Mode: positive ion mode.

spec = Spectrum(title="S1", parent_mz=339.3003, z="1+", peak_list=[(69.970, 7.4), (80.968, 6.4), (85.077, 100.0, "C4H9N2+"), (159.154, 6.8), (191.895, 6.9), (239.819, 6.4), (241.086, 39.2), (245.797, 6.6), (293.844, 7.3), (299.062, 8.8)])
ID: Tentative composition C20H39N2O2+. Estimated probability 0.65. tR 17.1 min.

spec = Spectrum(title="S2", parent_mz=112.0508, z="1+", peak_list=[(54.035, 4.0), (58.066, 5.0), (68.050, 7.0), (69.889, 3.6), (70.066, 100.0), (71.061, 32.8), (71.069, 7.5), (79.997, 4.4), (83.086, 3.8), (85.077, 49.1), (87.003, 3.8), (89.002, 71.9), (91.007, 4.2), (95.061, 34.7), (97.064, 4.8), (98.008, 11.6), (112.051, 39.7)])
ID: Tentative composition C4H6N3O+. tR 17.2 min.

spec = Spectrum(title="S3", parent_mz=178.1086, z="1+", peak_list=[(69.045, 5.3, "C3H5N2+ (loss of C5H7N3)"), (83.061, 5.3, "C4H7N2+ (loss of C4H5N3)"), (88.022, 5.2), (95.061, 15.7, "C5H7N2+ (loss of C3H5N3)"), (96.056, 9.1, "C4H6N3+ (loss of C4H6N2)"), (109.077, 9.5, "C6H9N2+ (loss of C2H3N3)"), (110.072, 31.1, "C5H8N3+ (loss of C3H4N2)"), (111.005, 5.0), (119.050, 14.0), (135.067, 5.0, "C6H7N4+ (loss of C2H5N)"), (136.087, 49.0, "C7H10N3+ (loss of CH2N2)"), (137.082, 65.1, "C6H9N4+ (loss of C2H3N)"), (161.082, 12.6, "C8H9N4+ (loss of NH3)"), (175.833, 4.8), (178.109, 100.0, "C8H12N5+ precursor")])
ID: Ion formula C8H12N5+; adduct and structure open. This scan alone may not settle the call. Estimated probability 0.98. tR 17.2 min.

spec = Spectrum(title="S4", parent_mz=685.5142, z="1+", peak_list=[(83.061, 17.5, "C4H7N2+"), (84.045, 34.3, "C4H6NO+"), (101.071, 10.1, "C4H9N2O+"), (102.055, 7.5, "C4H8NO2+"), (105.070, 5.7, "C8H9+"), (119.086, 5.5, "C9H11+"), (121.101, 4.6, "C9H13+"), (129.066, 53.6, "C5H9N2O2+"), (130.050, 100.0, "C5H8NO3+"), (133.101, 11.4, "C10H13+"), (145.101, 4.6, "C11H13+"), (147.077, 58.9, "C5H11N2O3+"), (147.117, 12.1, "C11H15+"), (159.117, 11.8, "C12H15+"), (161.133, 6.8, "C12H17+"), (173.132, 7.3, "C13H17+"), (175.148, 5.0, "C13H19+"), (241.195, 6.8), (259.206, 24.7, "C18H27O+"), (388.248, 4.4), (405.275, 4.0, "C23H37N2O4+"), (685.510, 13.7, "C41H69N2O6+ precursor")])
ID: Ion C41H69N2O6+, likely [M+H]+ of C41H68N2O6; structure open. Class: Carboxylic acids and derivatives. Estimated probability 0.88. tR 17.8 min.
Chance of each structure for C41H68N2O6 [M+H]+: CCCCCC=CCC=CCCCCCCCC(=O)OC(C)C=CCC=CCC=CCCCCCCCC(=O)NC(CCC(N)=O)C(=O)O 0.43; not listed 0.57

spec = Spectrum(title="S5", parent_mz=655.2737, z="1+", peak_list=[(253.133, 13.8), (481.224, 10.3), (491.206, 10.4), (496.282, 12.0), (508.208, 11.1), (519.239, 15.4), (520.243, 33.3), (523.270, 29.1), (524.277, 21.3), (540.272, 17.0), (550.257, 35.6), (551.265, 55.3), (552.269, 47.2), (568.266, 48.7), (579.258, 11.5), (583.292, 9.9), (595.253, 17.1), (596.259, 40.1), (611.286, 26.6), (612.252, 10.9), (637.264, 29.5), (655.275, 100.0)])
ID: Tentative formulas, best first: C35H42F2N2O6P+ (score 0.74, explains 97%); C34H40N4NaO8+ (score 0.26, explains 90%). If right, neutral C35H41F2N2O6P, [M+H]+. Assuming C35H42F2N2O6P+: assigned ions: 637.264 C35H40F2N2O5P+, 611.286 C34H42F2N2O4P+, 596.259 C33H40FNO6P+, 583.292 C33H42F2N2O3P+, 508.208 C26H33F2NO5P+, 496.282 C34H36F2N+, 253.133 C16H17N2O+. Mass differences fit CO2 to 611.286. tR 18.0 min.

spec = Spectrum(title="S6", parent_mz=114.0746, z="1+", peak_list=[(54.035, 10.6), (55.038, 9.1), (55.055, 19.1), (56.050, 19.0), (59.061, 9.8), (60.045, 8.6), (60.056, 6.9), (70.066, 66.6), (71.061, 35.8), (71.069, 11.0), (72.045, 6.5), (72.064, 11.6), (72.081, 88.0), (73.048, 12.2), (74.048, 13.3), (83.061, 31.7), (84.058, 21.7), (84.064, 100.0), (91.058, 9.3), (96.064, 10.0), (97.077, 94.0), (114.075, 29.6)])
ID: Mass differences fit H2O to 96.064, CH2O to 84.064. tR 18.7 min.

spec = Spectrum(title="S7", parent_mz=336.3256, z="1+", peak_list=[(55.055, 16.7, "C4H7+"), (57.070, 18.4, "C4H9+"), (67.055, 15.5, "C5H7+"), (69.071, 37.5, "C5H9+"), (81.070, 51.8, "C6H9+"), (83.086, 40.5, "C6H11+"), (95.086, 41.6, "C7H11+"), (97.102, 35.0, "C7H13+"), (109.102, 30.2, "C8H13+"), (111.117, 10.8, "C8H15+"), (114.092, 11.4, "C6H12NO+"), (121.101, 15.1, "C9H13+"), (123.117, 28.8, "C9H15+"), (133.101, 10.0, "C10H13+"), (135.117, 10.6, "C10H15+"), (137.132, 12.9, "C10H17+ (loss of C12H25NO)"), (147.117, 9.9, "C11H15+ (loss of C11H27NO)"), (161.132, 15.2, "C12H17+ (loss of C10H25NO)"), (198.185, 10.1, "C12H24NO+ (loss of C10H18)"), (301.289, 40.1, "C22H37+ (loss of H2O + NH3)"), (319.299, 100.0), (336.326, 76.1, "C22H42NO+ precursor")])
ID: Ion formula C22H42NO+; adduct and structure open. Estimated probability 0.99. tR 18.8 min.

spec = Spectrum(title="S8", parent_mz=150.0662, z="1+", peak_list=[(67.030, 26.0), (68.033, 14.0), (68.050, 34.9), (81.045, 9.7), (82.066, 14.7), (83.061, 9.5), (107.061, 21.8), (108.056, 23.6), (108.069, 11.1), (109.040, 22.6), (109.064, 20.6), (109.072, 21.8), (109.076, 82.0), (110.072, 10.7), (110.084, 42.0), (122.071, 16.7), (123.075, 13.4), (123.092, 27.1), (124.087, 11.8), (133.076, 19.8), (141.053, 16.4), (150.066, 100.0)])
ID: Tentative composition C7H8N3O+. tR 19.1 min.

spec = Spectrum(title="S9", parent_mz=148.0885, z="1+", peak_list=[(54.035, 2.4), (56.050, 2.7), (66.035, 2.6), (67.030, 71.7, "C3H3N2+ (loss of C5H7N)"), (68.050, 6.3, "C4H6N+ (loss of C4H4N2)"), (69.045, 2.0), (80.050, 2.2), (81.045, 18.1, "C4H5N2+ (loss of C4H5N)"), (83.061, 5.3, "C4H7N2+ (loss of C4H3N)"), (93.045, 2.9), (95.061, 6.8, "C5H7N2+ (loss of C3H3N)"), (106.040, 7.6, "C5H4N3+ (loss of C3H6)"), (107.061, 23.3, "C6H7N2+ (loss of C2H3N)"), (108.056, 37.7, "C5H6N3+ (loss of C3H4)"), (108.069, 55.5, "C6H8N2+•"), (109.064, 10.0, "C5H7N3+•"), (109.076, 8.8, "C6H9N2+ (loss of C2HN)"), (122.072, 100.0, "C6H8N3+ (loss of C2H2)"), (132.056, 9.5, "C7H6N3+ (loss of CH4)"), (140.082, 17.7), (148.087, 11.1, "C8H10N3+ precursor")])
ID: Ion C8H10N3+, likely [M+H]+ of C8H9N3; structure open. Estimated probability 0.90. tR 20.1 min.

spec = Spectrum(title="S10", parent_mz=321.3145, z="1+", peak_list=[(55.055, 7.7, "C4H7+"), (57.070, 8.4, "C4H9+"), (67.055, 8.1, "C5H7+"), (69.071, 21.9, "C5H9+"), (71.086, 7.6, "C5H11+"), (81.070, 18.7, "C6H9+"), (83.086, 23.0, "C6H11+"), (85.102, 4.4, "C6H13+"), (93.070, 3.9, "C7H9+"), (95.086, 17.5, "C7H11+"), (97.102, 26.9, "C7H13+"), (107.086, 4.2, "C8H11+"), (109.102, 13.7, "C8H13+"), (111.117, 5.8, "C8H15+"), (121.102, 8.1, "C9H13+"), (123.117, 7.8, "C9H15+ (loss of C13H26O)"), (135.117, 8.9, "C10H15+ (loss of C12H26O)"), (137.132, 4.6, "C10H17+ (loss of C12H24O)"), (149.132, 6.8, "C11H17+ (loss of C11H24O)"), (163.148, 4.4, "C12H19+ (loss of C10H22O)"), (303.304, 22.1), (321.315, 100.0, "C22H41O+ precursor")])
ID: Ion C22H41O+, likely [M+H-H2O]+ of C22H42O2; structure open. Class: Fatty Acyls. Estimated probability 0.85. tR 20.2 min.

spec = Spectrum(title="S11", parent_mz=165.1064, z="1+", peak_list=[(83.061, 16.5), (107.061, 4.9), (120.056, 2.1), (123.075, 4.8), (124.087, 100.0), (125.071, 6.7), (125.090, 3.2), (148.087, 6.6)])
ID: No confident match or formula. tR 20.2 min.

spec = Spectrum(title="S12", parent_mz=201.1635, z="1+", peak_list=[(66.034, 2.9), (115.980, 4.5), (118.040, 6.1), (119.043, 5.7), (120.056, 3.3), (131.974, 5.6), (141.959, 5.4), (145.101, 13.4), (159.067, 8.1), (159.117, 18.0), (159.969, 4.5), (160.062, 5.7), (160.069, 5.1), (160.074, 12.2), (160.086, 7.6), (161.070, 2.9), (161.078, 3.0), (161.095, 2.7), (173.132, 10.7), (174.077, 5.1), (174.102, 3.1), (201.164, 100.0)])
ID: Ion formula C15H21+; adduct and structure open. tR 20.5 min.

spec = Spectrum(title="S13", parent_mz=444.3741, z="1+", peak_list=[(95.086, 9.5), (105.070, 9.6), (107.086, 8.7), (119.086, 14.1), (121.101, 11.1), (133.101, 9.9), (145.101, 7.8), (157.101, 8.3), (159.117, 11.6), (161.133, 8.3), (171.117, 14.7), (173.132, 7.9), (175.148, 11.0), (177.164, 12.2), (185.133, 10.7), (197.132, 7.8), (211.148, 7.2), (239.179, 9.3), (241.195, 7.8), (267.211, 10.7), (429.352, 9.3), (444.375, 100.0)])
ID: Fragments with one fitting formula: 173.132 C13H17+, 171.117 C13H15+, 161.133 C12H17+, 159.117 C12H15+, 157.101 C12H13+, 145.101 C11H13+, 133.101 C10H13+, 121.101 C9H13+, 119.086 C9H11+, 107.086 C8H11+, 105.070 C8H9+, 95.086 C7H11+. tR 20.5 min.

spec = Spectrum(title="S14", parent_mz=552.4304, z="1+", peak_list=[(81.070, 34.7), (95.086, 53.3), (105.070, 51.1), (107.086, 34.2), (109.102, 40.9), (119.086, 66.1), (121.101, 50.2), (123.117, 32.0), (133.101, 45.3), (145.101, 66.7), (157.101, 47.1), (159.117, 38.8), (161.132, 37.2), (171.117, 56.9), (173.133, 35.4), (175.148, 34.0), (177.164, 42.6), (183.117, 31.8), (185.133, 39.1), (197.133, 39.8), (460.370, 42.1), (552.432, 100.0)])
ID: Tentative formulas, best first: C38H54N3+ (score 0.10, explains 90%). Fragments with one fitting formula: 173.133 C13H17+, 171.117 C13H15+, 159.117 C12H15+, 157.101 C12H13+, 145.101 C11H13+, 133.101 C10H13+, 123.117 C9H15+, 121.101 C9H13+, 119.086 C9H11+, 109.102 C8H13+, 107.086 C8H11+, 105.070 C8H9+, 95.086 C7H11+, 81.070 C6H9+. tR 21.3 min.

spec = Spectrum(title="S15", parent_mz=192.1241, z="1+", peak_list=[(59.061, 4.1, "C2H7N2+ (loss of C7H7N3)"), (83.061, 3.9, "C4H7N2+ (loss of C5H7N3)"), (108.056, 8.1, "C5H6N3+ (loss of C4H8N2)"), (109.076, 10.6, "C6H9N2+ (loss of C3H5N3)"), (110.072, 27.7, "C5H8N3+ (loss of C4H6N2)"), (111.079, 14.1), (112.087, 10.4, "C5H10N3+ (loss of C4H4N2)"), (122.072, 5.4, "C6H8N3+ (loss of C3H6N2)"), (123.079, 4.3, "C6H9N3+•"), (124.087, 7.9, "C6H10N3+ (loss of C3H4N2)"), (134.071, 7.5, "C7H8N3+ (loss of C2H6N2)"), (136.087, 4.2, "C7H10N3+ (loss of C2H4N2)"), (149.082, 17.3, "C7H9N4+ (loss of C2H5N)"), (150.078, 5.8, "C6H8N5+ (loss of C3H6)"), (150.085, 4.0), (150.090, 5.6, "C7H10N4+•"), (150.103, 13.3, "C8H12N3+ (loss of CH2N2)"), (151.098, 28.2, "C7H11N4+ (loss of C2H3N)"), (152.106, 6.8, "C7H12N4+•"), (165.114, 4.6, "C8H13N4+ (loss of HCN)"), (175.098, 18.4, "C9H11N4+ (loss of NH3)"), (192.124, 100.0, "C9H14N5+ precursor")])
ID: Tentative composition C9H14N5+. Estimated probability 0.88. tR 21.4 min.

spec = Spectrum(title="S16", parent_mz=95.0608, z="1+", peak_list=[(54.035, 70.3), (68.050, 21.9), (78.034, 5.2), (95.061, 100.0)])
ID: Mass differences fit HCN to 68.050. Fragments with one fitting formula: 78.034 C5H4N+, 68.050 C4H6N+. tR 22.1 min.

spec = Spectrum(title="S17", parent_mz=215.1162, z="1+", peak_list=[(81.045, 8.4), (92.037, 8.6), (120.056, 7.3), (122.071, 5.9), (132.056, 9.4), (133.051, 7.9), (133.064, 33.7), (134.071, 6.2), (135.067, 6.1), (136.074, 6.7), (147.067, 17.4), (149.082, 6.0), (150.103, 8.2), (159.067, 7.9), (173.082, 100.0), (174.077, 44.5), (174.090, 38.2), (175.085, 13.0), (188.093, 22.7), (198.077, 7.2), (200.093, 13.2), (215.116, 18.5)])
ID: Fragments with one fitting formula: 173.082 C9H9N4+, 159.067 C8H7N4+, 149.082 C7H9N4+, 147.067 C7H7N4+, 81.045 C4H5N2+. tR 22.1 min.

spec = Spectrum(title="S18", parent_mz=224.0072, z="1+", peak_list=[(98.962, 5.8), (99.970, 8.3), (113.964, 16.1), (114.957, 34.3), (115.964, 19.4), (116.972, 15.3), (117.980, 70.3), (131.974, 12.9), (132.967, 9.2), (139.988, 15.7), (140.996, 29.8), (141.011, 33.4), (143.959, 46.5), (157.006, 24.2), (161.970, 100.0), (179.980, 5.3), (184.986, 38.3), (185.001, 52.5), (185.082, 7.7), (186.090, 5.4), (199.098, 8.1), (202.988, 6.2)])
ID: Reads as inorganic or metal-containing ion. Estimated probability 0.80. tR 22.3 min.

spec = Spectrum(title="S19", parent_mz=155.1290, z="1+", peak_list=[(70.066, 9.9, "C4H8N+ (loss of C3H7N3)"), (71.061, 6.0, "C3H7N2+ (loss of C4H8N2)"), (72.081, 23.3, "C4H10N+ (loss of C3H5N3)"), (83.061, 8.2, "C4H7N2+ (loss of C3H8N2)"), (85.077, 8.5, "C4H9N2+ (loss of C3H6N2)"), (87.092, 6.2, "C4H11N2+ (loss of C3H4N2)"), (97.077, 21.6, "C5H9N2+ (loss of C2H6N2)"), (109.076, 23.0, "C6H9N2+ (loss of CH6N2)"), (111.067, 7.0, "C4H7N4+ (loss of C3H8)"), (111.092, 11.3, "C6H11N2+ (loss of CH4N2)"), (112.087, 21.0, "C5H10N3+ (loss of C2H5N)"), (112.095, 5.2), (113.071, 6.5), (113.083, 14.8, "C4H9N4+ (loss of C3H6)"), (113.091, 5.6), (113.964, 7.8), (114.034, 7.7), (114.066, 6.4), (114.103, 68.6, "C5H12N3+ (loss of C2H3N)"), (137.082, 7.8), (138.103, 33.5, "C7H12N3+ (loss of NH3)"), (155.129, 100.0, "C7H15N4+ precursor")])
ID: Ion formula C7H15N4+; adduct and structure open. This scan alone may not settle the call. Estimated probability 0.98. tR 22.5 min.

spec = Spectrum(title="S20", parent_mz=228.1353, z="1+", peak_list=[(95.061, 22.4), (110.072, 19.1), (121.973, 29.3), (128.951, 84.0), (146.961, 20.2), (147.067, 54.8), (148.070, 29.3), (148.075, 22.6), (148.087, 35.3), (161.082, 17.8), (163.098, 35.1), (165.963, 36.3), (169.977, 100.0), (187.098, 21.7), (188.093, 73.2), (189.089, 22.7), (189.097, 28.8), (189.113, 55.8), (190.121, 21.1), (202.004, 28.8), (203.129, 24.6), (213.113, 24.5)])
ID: Fragments with one fitting formula: 163.098 C8H11N4+, 161.082 C7H13O4+, 110.072 C5H8N3+, 95.061 C5H7N2+. Possible markers: 110.072 (histidine immonium). tR 22.5 min.

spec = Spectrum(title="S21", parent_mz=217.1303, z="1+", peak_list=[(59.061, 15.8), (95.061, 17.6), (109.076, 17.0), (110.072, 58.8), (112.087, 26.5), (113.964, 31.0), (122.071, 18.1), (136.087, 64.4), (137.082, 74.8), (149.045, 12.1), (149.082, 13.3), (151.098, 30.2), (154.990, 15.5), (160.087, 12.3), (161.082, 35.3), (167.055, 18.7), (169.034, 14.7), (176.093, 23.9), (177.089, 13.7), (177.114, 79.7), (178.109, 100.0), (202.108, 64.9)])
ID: Fragments with one fitting formula: 160.087 C9H10N3+, 151.098 C7H11N4+, 149.082 C7H9N4+, 112.087 C5H10N3+, 110.072 C5H8N3+, 109.076 C6H9N2+, 95.061 C5H7N2+, 59.061 C2H7N2+. Possible markers: 110.072 (histidine immonium). tR 22.8 min.

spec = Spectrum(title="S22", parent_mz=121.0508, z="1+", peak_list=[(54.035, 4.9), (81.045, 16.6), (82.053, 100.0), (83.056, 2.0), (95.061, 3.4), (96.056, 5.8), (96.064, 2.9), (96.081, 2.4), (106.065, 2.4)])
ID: Not annotated. tR 22.8 min.

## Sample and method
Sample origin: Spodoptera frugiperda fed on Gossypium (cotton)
Instrument: Q Exactive
Preparation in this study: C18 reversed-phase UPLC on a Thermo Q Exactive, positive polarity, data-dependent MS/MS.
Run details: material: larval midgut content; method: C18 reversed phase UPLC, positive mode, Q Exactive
Project: Massive Cotton pos gutcontent faeces
